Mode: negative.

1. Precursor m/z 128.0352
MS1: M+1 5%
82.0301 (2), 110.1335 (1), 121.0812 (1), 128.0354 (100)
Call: Ion formula C5H6NO3-; adduct and structure open. RT = 1.0 min Energy setting: 60.

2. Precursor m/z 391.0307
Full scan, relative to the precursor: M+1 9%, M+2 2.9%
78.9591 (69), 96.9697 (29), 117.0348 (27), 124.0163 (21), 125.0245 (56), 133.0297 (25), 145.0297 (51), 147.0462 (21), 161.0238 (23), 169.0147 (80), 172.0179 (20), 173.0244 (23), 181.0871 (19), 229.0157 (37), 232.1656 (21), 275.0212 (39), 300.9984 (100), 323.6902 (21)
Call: By mass alone: 125.0245 C6H5O3-. Formula: undetermined. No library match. RT = 1.4 min Energy setting: 60.

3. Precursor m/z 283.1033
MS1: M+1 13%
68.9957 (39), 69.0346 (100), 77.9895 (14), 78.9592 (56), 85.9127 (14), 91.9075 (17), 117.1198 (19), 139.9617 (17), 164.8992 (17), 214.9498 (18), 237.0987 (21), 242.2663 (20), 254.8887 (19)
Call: Best ion formula, uncertain: C10H19O9-. Another ion of the same compound would help confirm this. Some main peaks are unassigned, so the spectrum may be mixed. RT = 1.1 min Energy setting: 60.

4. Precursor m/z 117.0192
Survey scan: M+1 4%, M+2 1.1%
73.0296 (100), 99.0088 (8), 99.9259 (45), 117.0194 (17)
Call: Likely Succinic acid, O=C(O)CCC(=O)O (C4H6O4, [M-H]-). (p = 0.75). RT = 1.1 min Energy setting: 60.
Assigned peaks: 117.0194 C4H5O4- precursor | 99.0088 C4H3O3- (loss of H2O) | 73.0296 C3H5O2- (loss of CO2)
Chance of each structure for C4H6O4 [M-H]-: Succinic acid, O=C(O)CCC(=O)O: 0.75 | something else: 0.25

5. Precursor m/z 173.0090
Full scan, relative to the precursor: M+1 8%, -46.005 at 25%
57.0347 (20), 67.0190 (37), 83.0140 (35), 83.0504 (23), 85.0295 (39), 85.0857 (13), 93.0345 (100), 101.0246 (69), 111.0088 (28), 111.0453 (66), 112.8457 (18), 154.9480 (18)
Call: Ion formula C6H5O6-; adduct and structure open. RT = 1.5 min Energy setting: 60.

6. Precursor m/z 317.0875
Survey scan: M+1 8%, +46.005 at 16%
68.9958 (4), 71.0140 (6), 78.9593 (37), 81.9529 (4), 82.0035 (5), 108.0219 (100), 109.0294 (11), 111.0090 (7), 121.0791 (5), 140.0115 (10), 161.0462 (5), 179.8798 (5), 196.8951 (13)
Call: Ion formula C13H17O9-; adduct and structure open. (p = 0.99). RT = 1.2 min Energy setting: 60.
Assigned peaks: 161.0462 C6H9O5- | 140.0115 C6H4O4-• | 111.0090 C5H3O3- | 109.0294 C6H5O2- | 108.0219 C6H4O2-• | 71.0140 C3H3O2-
Chance of each structure for C12H16O7 [M+HCOO]-: Arbutin, OCC1OC(Oc2ccc(O)cc2)C(O)C(O)C1O: 0.30 | something else: 0.70

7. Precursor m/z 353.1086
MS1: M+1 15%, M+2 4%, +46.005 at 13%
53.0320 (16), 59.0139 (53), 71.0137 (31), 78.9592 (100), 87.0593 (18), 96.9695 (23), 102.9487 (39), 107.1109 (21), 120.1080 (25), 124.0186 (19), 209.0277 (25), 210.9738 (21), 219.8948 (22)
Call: By mass alone: 71.0137 C3H3O2-, 59.0139 C2H3O2-. Formula: undetermined. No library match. RT = 1.3 min Energy setting: 60.

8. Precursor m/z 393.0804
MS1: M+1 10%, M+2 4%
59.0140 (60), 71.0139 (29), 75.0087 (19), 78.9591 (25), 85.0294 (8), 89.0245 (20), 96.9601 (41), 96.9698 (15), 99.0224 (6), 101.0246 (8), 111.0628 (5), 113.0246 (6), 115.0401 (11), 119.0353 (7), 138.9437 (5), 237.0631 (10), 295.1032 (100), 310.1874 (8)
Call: C11H22O13P-; most likely C11H23O13P as [M-H]-. No structure assigned. (p = 0.81). RT = 1.4 min Energy setting: 60.
Assigned peaks: 295.1032 C11H19O9- (loss of H3PO4) | 138.9437 CO6P- | 119.0353 C4H7O4- | 115.0401 C5H7O3- | 113.0246 C5H5O3- | 101.0246 C4H5O3- | 99.0224 CH8O3P- | 96.9698 H2O4P- | 89.0245 C3H5O3- | 85.0294 C4H5O2- | 78.9591 O3P- | 75.0087 C2H3O3- | 71.0139 C3H3O2- | 59.0140 C2H3O2-

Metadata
Species: Quercus ilex
Instrument: Thermo Q Exactive Orbitrap
Treatment: control (watered, not inoculated)
Material: leaf
Time: day 12
Method: negative mode
This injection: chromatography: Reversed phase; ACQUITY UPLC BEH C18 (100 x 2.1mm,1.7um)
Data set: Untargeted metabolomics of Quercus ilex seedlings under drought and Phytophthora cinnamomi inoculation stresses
